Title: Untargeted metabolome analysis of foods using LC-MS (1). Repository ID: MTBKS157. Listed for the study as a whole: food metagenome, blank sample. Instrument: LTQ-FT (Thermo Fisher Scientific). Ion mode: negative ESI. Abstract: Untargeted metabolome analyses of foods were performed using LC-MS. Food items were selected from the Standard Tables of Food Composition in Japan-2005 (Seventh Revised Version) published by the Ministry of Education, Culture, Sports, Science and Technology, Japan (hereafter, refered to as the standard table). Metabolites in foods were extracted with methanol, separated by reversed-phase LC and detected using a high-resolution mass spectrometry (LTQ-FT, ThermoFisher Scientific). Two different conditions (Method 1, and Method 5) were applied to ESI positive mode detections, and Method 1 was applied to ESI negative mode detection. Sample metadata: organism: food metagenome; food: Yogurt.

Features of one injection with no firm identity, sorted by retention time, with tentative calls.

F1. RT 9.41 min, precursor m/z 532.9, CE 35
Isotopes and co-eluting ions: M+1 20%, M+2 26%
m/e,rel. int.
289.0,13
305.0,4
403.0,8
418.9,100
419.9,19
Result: Reads as inorganic or metal-containing ion. This scan alone may not settle the call. (p = 0.78)

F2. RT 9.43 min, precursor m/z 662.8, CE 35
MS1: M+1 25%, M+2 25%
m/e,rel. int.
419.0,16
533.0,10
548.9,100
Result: Reads as inorganic or metal-containing ion. (p = 0.65)

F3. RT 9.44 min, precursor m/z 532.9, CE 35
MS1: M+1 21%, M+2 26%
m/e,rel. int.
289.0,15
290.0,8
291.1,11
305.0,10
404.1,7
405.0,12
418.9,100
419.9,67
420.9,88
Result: Reads as inorganic or metal-containing ion. (p = 0.80)

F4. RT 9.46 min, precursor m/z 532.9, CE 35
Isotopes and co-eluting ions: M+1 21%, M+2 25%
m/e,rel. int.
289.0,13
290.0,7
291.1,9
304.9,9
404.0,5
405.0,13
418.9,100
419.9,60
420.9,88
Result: Reads as inorganic or metal-containing ion. (p = 0.65)

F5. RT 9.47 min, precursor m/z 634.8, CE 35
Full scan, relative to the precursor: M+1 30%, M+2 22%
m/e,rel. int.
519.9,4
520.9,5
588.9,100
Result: Reads as inorganic or metal-containing ion. (p = 0.65)

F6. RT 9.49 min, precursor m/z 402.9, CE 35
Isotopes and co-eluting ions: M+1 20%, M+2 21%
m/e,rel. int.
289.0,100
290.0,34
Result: Reads as inorganic or metal-containing ion. (p = 0.65)

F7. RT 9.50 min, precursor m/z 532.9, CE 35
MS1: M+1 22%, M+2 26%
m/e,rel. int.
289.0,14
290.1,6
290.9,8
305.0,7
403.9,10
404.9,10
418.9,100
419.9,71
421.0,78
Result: Reads as inorganic or metal-containing ion. (p = 0.65)

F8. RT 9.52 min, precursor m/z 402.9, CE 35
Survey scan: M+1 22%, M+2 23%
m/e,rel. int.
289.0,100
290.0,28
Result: Reads as inorganic or metal-containing ion. (p = 0.65)
